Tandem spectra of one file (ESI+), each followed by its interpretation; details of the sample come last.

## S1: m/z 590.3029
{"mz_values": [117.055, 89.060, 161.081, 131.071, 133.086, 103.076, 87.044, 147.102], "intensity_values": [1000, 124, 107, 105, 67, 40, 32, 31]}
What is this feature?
Candidate ion formulas, none certain: C24H48NO15+ (score 0.76, explains 100%); C35H45NO5P+ (score 0.08, explains 100%). If right, neutral C24H44O15, [M+NH4]+. If C24H48NO15+: assigned ions: 161.081 C7H13O4+, 131.071 C6H11O3+, 117.055 C5H9O3+, 89.060 C4H9O2+. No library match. Eluted at 6.1 min.

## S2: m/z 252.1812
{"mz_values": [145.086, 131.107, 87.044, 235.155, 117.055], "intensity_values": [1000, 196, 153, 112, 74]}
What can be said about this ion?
Ion formula probably C11H26NO5+. Another ion of the same compound would help confirm this. Much of the strong signal is not assigned to this ion. Eluted at 6.1 min.

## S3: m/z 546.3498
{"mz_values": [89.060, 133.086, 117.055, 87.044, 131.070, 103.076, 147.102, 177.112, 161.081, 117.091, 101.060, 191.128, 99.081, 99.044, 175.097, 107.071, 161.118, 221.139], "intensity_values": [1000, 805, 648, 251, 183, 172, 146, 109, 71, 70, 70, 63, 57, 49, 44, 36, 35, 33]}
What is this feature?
Ion C24H52NO12+, likely [M+NH4]+ of C24H48O12; structure open. Estimated probability 0.85. Eluted at 6.2 min.
Assigned peaks: 191.128 C9H19O4+; 177.112 C8H17O4+; 175.097 C8H15O4+; 161.081 C7H13O4+; 147.102 C7H15O3+; 131.070 C6H11O3+; 117.091 C6H13O2+; 117.055 C5H9O3+; 103.076 C5H11O2+; 101.060 C5H9O2+; 99.081 C6H11O+; 99.044 C5H7O2+; 89.060 C4H9O2+; 87.044 C4H7O2+
Candidates, with the chance of each: C=COCCOCCOCCOCCOCCOCCOCCOCCOCCOCCOCCO as [M+NH4]+ (16%); C1COCCOCCOCCOCCOCCOCCOCCOCCOCCOCCOCCO1 as [M+NH4]+ (7%); NCCOCCOCCOCCOCCOCCOCCOCCOCCOCCOCCOCCO as [M+H]+ (5%); C=CCOCC(O)COCCOCCOCCOCCOCCOCCOCCOCCOCCO as [M+NH4]+ (in silico) (3%); not listed (69%)

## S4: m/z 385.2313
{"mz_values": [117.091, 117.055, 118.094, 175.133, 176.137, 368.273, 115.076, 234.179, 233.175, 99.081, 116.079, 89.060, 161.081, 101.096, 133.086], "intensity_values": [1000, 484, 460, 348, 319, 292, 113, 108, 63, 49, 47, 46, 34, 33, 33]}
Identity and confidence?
By mass alone: 117.091 C6H13O2+, 117.055 C5H9O3+, 115.076 C6H11O2+. No formula scored well. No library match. Eluted at 6.2 min.

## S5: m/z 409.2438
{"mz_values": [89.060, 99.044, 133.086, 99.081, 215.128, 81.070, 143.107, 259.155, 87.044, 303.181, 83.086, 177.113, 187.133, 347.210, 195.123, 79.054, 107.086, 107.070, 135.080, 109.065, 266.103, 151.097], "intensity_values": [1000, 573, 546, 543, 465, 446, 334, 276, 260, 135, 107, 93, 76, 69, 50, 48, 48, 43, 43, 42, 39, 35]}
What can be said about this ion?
Ion C19H37O9+, likely [M+H]+ of C19H36O9; structure open. Estimated probability 0.79. Eluted at 6.2 min.
Assigned peaks: 303.181 C15H27O6+; 259.155 C13H23O5+; 215.128 C11H19O4+; 195.123 C8H19O5+; 187.133 C10H19O3+; 177.113 C8H17O4+; 143.107 C8H15O2+; 135.080 C9H11O+; 109.065 C7H9O+; 107.086 C8H11+; 107.070 C4H11O3+; 99.081 C6H11O+; 99.044 C5H7O2+; 89.060 C4H9O2+; 87.044 C4H7O2+; 83.086 C6H11+; 81.070 C6H9+; 79.054 C6H7+

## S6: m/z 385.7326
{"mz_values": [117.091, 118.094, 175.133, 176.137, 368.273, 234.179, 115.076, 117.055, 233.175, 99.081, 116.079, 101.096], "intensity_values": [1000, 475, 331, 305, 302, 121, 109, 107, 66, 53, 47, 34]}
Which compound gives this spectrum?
By mass alone: 117.091 C6H13O2+, 117.055 C5H9O3+, 115.076 C6H11O2+, 99.081 C6H11O+. No formula scored well. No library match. Eluted at 6.2 min.

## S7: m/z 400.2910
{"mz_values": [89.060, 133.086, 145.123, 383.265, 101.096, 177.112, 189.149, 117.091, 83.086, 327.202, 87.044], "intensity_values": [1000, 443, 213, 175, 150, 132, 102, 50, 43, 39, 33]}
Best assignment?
Likely CCCCOCCOCCOCCOCCOCCOCCOCCO (C18H38O8, [M+NH4]+). Likely class: Organooxygen compounds. Estimated probability 0.72. Eluted at 6.2 min.
Assigned peaks: 383.265 C18H39O8+ (NH3 lost); 189.149 C10H21O3+; 177.112 C8H17O4+; 145.123 C8H17O2+; 117.091 C6H13O2+; 101.096 C6H13O+; 89.060 C4H9O2+; 83.086 C6H11+
Candidates for C18H38O8 [M+NH4]+, with the chance of each: CCCCOCCOCCOCCOCCOCCOCCOCCO (72%); not listed (28%)

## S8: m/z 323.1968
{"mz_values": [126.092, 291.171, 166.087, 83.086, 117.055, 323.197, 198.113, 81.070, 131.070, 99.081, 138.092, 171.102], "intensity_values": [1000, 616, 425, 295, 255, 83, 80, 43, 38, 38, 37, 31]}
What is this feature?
The ion is C17H27N2O4+. A better scan would help confirm this. Estimated probability 0.94. Eluted at 6.2 min.
Assigned peaks: 323.197 C17H27N2O4+ (precursor); 291.171 C16H23N2O3+ (CH4O lost); 198.113 C10H16NO3+; 166.087 C9H12NO2+; 126.092 C7H12NO+; 117.055 C5H9O3+; 83.086 C6H11+; 81.070 C6H9+

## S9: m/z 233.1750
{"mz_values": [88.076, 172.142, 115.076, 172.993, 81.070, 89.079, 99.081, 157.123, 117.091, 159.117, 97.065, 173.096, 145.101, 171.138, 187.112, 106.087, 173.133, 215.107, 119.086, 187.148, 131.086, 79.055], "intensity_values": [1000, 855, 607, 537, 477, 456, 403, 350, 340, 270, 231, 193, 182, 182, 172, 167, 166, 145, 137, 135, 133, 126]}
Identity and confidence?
The ion is C12H25O4+. A better scan would help confirm this. Eluted at 6.2 min.

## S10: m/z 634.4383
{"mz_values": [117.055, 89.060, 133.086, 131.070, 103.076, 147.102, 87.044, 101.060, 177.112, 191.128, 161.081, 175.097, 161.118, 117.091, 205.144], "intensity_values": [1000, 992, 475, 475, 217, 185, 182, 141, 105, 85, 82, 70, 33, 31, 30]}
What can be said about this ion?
Ion C29H64NO13+, likely [M+NH4]+ of C29H60O13; structure open. Likely class: Organooxygen compounds. Estimated probability 0.81. Eluted at 6.3 min.
Assigned peaks: 191.128 C9H19O4+; 177.112 C8H17O4+; 175.097 C8H15O4+; 161.081 C7H13O4+; 147.102 C7H15O3+; 131.070 C6H11O3+; 117.055 C5H9O3+; 103.076 C5H11O2+; 101.060 C5H9O2+; 89.060 C4H9O2+; 87.044 C4H7O2+
Candidates for C29H60O13 [M+NH4]+, with the chance of each: CCCCOCCOCCOCCOCCOCCOCCOCCOCCOCCOCCOCCOCCOC (13%); not listed (87%)

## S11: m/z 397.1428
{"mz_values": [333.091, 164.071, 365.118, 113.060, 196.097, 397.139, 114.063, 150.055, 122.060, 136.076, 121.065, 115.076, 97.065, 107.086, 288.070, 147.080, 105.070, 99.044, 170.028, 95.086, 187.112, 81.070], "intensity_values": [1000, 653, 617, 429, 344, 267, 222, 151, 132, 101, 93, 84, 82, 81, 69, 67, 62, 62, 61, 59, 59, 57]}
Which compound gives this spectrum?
Losses from the precursor: CH4O to 365.118. Candidate ion formulas, none certain: C18H25N2O6S+ (score 0.62, explains 94%); C21H22ClN4O2+ (score 0.16, explains 91%). If right, neutral C18H24N2O6S, [M+H]+. If C18H25N2O6S+: assigned ions: 365.118 C17H21N2O5S+, 333.091 C16H17N2O4S+, 288.070 C15H14NO3S+, 196.097 C10H14NO3+, 187.112 C13H15O+, 170.028 C7H8NO2S+, 164.071 C9H10NO2+, 150.055 C8H8NO2+, 147.080 C10H11O+, 136.076 C8H10NO+, 122.060 C7H8NO+, 121.065 C8H9O+, 115.076 C6H11O2+, 113.060 C6H9O2+, 107.086 C8H11+, 105.070 C8H9+, 99.044 C5H7O2+, 97.065 C6H9O+, 95.086 C7H11+, 81.070 C6H9+. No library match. Eluted at 6.3 min.

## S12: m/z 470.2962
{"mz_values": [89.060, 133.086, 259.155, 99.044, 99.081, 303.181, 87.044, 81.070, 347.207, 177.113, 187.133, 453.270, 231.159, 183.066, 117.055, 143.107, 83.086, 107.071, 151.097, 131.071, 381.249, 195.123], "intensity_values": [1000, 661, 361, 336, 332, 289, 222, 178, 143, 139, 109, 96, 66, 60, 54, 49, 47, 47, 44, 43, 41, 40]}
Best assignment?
Ion C21H44NO10+, likely [M+NH4]+ of C21H40O10; structure open. Estimated probability 0.90. Eluted at 6.3 min.
Assigned peaks: 453.270 C21H41O10+ (NH3 lost); 381.249 C18H37O8+ (C3H7NO2 lost); 231.159 C12H23O4+; 187.133 C10H19O3+; 183.066 C9H11O4+; 177.113 C8H17O4+; 151.097 C6H15O4+; 143.107 C8H15O2+; 131.071 C6H11O3+; 117.055 C5H9O3+; 107.071 C4H11O3+; 99.081 C6H11O+; 99.044 C5H7O2+; 89.060 C4H9O2+; 87.044 C4H7O2+; 83.086 C6H11+; 81.070 C6H9+

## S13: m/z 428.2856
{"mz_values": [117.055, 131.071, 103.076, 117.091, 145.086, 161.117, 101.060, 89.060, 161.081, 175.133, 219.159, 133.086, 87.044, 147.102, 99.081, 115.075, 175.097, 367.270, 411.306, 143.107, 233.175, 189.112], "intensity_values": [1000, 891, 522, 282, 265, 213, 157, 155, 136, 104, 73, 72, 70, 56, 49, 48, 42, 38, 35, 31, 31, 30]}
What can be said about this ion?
Ion C19H42NO9+, likely [M+NH4]+ of C19H38O9; structure open. Estimated probability 0.85. Eluted at 6.3 min.
Assigned peaks: 219.159 C11H23O4+; 175.133 C9H19O3+; 175.097 C8H15O4+; 161.117 C8H17O3+; 161.081 C7H13O4+; 147.102 C7H15O3+; 145.086 C7H13O3+; 131.071 C6H11O3+; 117.091 C6H13O2+; 117.055 C5H9O3+; 115.075 C6H11O2+; 103.076 C5H11O2+; 101.060 C5H9O2+; 99.081 C6H11O+; 89.060 C4H9O2+; 87.044 C4H7O2+
Candidates for C19H38O9 [M+NH4]+, with the chance of each: COC(=O)CCOCCOCCOCCOCCOCCOCCOC(C)C (18%); CCOCCOCCOCCOCCOCCOCCOCCC(=O)OCC (14%); not listed (68%)

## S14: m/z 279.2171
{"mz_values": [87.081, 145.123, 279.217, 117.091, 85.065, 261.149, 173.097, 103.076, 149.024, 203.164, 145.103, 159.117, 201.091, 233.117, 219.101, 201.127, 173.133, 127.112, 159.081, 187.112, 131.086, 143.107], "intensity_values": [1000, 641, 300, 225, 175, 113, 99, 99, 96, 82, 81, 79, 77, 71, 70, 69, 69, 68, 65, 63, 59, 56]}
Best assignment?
[M+H]+ of C14H30O5; a weak lead is CCOCC(C)OCC(C)OCC(C)OCC(C)O or something close to it. Estimated probability 0.50. Eluted at 6.3 min.
Assigned peaks: 279.217 C14H31O5+ (precursor); 203.164 C11H23O3+ (C3H8O2 lost); 145.123 C8H17O2+; 143.107 C8H15O2+; 131.086 C10H11+; 127.112 C8H15O+; 117.091 C6H13O2+; 103.076 C5H11O2+; 87.081 C5H11O+; 85.065 C5H9O+
Candidates for C14H30O5 [M+H]+, with the chance of each: CCOCC(C)OCC(C)OCC(C)OCC(C)O (37%); 2-[2-[2-(2-ethoxypropoxy)propoxy]propoxy]propan-1-ol, CCOC(C)COC(C)COC(C)COC(C)CO (11%); not listed (52%)

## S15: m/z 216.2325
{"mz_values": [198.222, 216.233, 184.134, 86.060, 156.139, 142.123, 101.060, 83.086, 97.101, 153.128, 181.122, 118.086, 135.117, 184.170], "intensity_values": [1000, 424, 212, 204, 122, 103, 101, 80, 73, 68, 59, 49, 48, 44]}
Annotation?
Ion C13H30NO+, likely [M+H]+ of C13H29NO; structure open. Estimated probability 0.80. Eluted at 6.4 min.
Assigned peaks: 216.233 C13H30NO+ (precursor); 198.222 C13H28N+ (H2O lost); 97.101 C7H13+; 83.086 C6H11+

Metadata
Source given for the study: environmental samples
Acquired on: Q Exactive
Study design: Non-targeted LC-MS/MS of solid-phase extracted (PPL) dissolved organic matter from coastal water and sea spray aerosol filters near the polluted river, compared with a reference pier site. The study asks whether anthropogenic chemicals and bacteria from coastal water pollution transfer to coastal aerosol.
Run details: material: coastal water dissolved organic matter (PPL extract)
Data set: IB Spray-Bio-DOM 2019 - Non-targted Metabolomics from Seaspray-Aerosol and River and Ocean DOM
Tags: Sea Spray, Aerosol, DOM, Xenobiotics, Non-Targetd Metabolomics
